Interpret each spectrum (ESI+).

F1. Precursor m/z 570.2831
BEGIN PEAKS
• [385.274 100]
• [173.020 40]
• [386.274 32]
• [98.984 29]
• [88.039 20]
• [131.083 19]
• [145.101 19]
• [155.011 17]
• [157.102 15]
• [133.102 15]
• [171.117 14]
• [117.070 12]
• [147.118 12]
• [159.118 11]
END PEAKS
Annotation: Likely the lipid LPS 22:6 (C28H44NO9P, [M+H]+). Confidence 0.85. It comes off at 400 s.
Peak assignments: 88.039 C3H6NO2+; 98.984 H4O4P+; 117.070 C9H9+; 133.102 C10H13+; 145.101 C11H13+; 147.118 C11H15+; 155.011 C3H8O5P+; 157.102 C12H13+; 159.118 C12H15+; 171.117 C13H15+; 385.274 C25H37O3+

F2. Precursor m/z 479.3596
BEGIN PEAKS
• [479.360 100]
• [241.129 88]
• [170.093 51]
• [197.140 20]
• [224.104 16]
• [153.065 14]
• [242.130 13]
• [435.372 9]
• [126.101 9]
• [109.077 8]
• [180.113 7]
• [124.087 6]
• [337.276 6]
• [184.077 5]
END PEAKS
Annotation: [M+H]+ of C26H46N4O4; probably CCCCCCCCCCCCCCCC(=O)NCCC(=O)NC(Cc1cncn1C)C(=O)O or a near isomer. Class: Carboxylic acids and derivatives. Confidence 0.76. It comes off at 402 s.
Peak assignments: 109.077 C6H9N2+; 124.087 C6H10N3+; 170.093 C7H12N3O2+; 180.113 C9H14N3O+; 184.077 C12H10NO+; 197.140 C9H17N4O+; 224.104 C10H14N3O3+; 241.129 C10H17N4O3+; 337.276 C21H37O3+; 435.372 C25H47N4O2+ (CO2 lost); 479.360 precursor
Possible structures for C26H46N4O4 [M+H]+ (probability): CCCCCCCCCCCCCCCC(=O)NCCC(=O)NC(Cc1cncn1C)C(=O)O: 0.76; other: 0.24

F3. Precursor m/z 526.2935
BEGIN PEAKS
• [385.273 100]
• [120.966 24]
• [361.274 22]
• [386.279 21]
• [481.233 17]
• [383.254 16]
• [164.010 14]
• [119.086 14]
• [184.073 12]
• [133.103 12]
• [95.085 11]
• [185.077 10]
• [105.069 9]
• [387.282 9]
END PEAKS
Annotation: Ion formula C27H45NO7P+; adduct and structure open. A better scan would help confirm this. It comes off at 402 s.

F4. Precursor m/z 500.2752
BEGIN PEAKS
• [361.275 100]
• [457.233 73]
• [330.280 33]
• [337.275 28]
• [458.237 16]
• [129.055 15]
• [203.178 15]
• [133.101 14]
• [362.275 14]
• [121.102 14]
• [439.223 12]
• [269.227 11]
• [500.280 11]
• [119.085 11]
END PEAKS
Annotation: C23H44NNaO7P+; most likely C23H44NO7P as [M+Na]+. No structure assigned. Class: Glycerophospholipids. A better scan would help confirm this. Confidence 0.89. It comes off at 406 s.
Peak assignments: 121.102 C9H13+; 129.055 C6H9O3+; 133.101 C10H13+; 269.227 C20H29+; 330.280 C22H36NO+; 337.275 C21H37O3+; 439.223 C21H37NaO6P+ (C2H7NO lost); 457.233 C21H39NaO7P+ (C2H5N lost); 500.280 precursor

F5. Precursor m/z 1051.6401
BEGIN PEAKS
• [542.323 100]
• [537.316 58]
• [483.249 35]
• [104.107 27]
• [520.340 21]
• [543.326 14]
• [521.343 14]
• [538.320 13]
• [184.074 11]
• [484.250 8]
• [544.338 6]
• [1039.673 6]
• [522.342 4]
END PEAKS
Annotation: Ion formula C52H92N4NaO16+; adduct and structure open. This ion alone may not settle the call. Some main peaks are unassigned, so the spectrum may be mixed. It comes off at 407 s.

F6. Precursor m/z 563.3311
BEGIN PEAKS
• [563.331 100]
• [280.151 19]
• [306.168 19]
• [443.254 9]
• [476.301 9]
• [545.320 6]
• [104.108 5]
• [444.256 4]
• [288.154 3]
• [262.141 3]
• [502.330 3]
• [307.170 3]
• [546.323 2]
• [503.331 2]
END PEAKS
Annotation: C28H48N2NaO8+; most likely C28H48N2O8 as [M+Na]+. No structure assigned. This ion alone may not settle the call. Confidence 0.92. It comes off at 433 s.
Peak assignments: 104.108 C5H14NO+; 306.168 C15H25NNaO4+; 545.320 C28H46N2NaO7+ (H2O lost); 563.331 precursor

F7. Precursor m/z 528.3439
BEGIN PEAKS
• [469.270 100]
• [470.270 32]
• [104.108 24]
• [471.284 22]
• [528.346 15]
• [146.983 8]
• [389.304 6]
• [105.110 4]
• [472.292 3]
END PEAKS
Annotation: Likely the lipid LPC O-18:2 (C26H52NO6P, [M+Na]+). Confidence 0.77. It comes off at 441 s.
Peak assignments: 104.108 C5H14NO+; 146.983 C2H5NaO4P+; 389.304 C23H42NaO3+; 469.270 C23H43NaO6P+ (C3H9N lost); 471.284 C23H45NaO6P+ (C3H7N lost); 528.346 precursor

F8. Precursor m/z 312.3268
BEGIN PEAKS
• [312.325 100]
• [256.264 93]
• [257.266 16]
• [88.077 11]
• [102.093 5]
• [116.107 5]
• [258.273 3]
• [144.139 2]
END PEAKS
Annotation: C20H42NO+; most likely C20H41NO as [M+H]+. No structure assigned. Confidence 0.99. It comes off at 555 s.
Peak assignments: 88.077 C4H10NO+; 116.107 C6H14NO+; 256.264 C16H34NO+ (C4H8 lost); 312.325 precursor
Possible structures for C20H41NO [M+H]+ (probability): Palmitamide, N-isobutyl-, CCCCCCCCCCCCCCCC(=O)NCC(C)C: 0.09; N-butylhexadecanamide, CCCCCCCCCCCCCCCC(=O)NCCCC: 0.08; other: 0.83

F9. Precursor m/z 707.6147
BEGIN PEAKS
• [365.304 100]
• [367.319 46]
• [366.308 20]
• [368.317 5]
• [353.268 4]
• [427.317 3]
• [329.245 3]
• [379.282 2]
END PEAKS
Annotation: Ion formula probably C42H84NaO6+. Confidence 0.89. It comes off at 568 s.
Peak assignments: 365.304 C21H42NaO3+; 367.319 C21H44NaO3+

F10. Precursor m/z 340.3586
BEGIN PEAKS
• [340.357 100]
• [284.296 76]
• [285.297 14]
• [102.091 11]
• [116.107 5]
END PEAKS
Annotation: Tentatively N-butyloctadecanamide, CCCCCCCCCCCCCCCCCC(=O)NCCCC or a related isomer (C22H45NO, [M+H]+). Confidence 0.51. It comes off at 590 s.
Peak assignments: 102.091 C5H12NO+; 116.107 C6H14NO+; 284.296 C18H38NO+ (C4H8 lost); 340.357 precursor
Possible structures for C22H45NO [M+H]+ (probability): N-butyloctadecanamide, CCCCCCCCCCCCCCCCCC(=O)NCCCC: 0.13; other: 0.87

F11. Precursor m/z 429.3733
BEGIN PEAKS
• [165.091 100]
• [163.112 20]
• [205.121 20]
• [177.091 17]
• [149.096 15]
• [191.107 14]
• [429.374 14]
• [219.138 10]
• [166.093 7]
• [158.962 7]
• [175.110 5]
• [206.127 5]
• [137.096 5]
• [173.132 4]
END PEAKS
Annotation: C29H49O2+; most likely C29H48O2 as [M+H]+. No structure assigned. Confidence 0.71. It comes off at 638 s.
Peak assignments: 137.096 C9H13O+; 149.096 C10H13O+; 163.112 C11H15O+; 165.091 C10H13O2+; 173.132 C13H17+; 177.091 C11H13O2+; 191.107 C12H15O2+; 219.138 C14H19O2+; 429.374 precursor
Possible structures for C29H48O2 [M+H]+ (probability): C=C(C)CCCC(C)CCCC(C)CCCC1(C)CCc2c(C)c(O)c(C)c(C)c2O1: 0.30; C=C(C)C(CCC(C)CCCC(C)C)CCC1(C)CCc2c(C)c(O)c(C)c(C)c2O1: 0.03; other: 0.67

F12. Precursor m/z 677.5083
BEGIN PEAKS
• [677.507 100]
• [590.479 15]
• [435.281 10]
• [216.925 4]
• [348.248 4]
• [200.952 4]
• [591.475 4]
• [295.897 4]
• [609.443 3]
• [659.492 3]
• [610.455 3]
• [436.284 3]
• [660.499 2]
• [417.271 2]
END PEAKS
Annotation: Ion formula probably C37H70N2NaO7+. The call may need more than this one scan. It comes off at 646 s.

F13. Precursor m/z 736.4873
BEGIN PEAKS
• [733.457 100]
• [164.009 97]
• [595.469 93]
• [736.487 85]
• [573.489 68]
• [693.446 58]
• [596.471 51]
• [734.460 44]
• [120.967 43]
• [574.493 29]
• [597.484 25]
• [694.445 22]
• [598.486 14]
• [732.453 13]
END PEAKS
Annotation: Ion formula C39H72NNaO8P+; adduct and structure open. Confidence 0.93. It comes off at 787 s.
Peak assignments: 164.009 C2H8NNaO4P+; 598.486 C38H64NO4+; 693.446 C37H67NaO8P+ (C2H5N lost); 694.445 C36H66NNaO8P+ (C3H6 lost); 736.487 precursor

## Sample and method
Source given for the study: food metagenome
Acquired on: maXis
Strain: Empire brand, raised without antibiotics
Method: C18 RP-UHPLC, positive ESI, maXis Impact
Material: ground meat
Extract: ethanol-water (19:1)
Study: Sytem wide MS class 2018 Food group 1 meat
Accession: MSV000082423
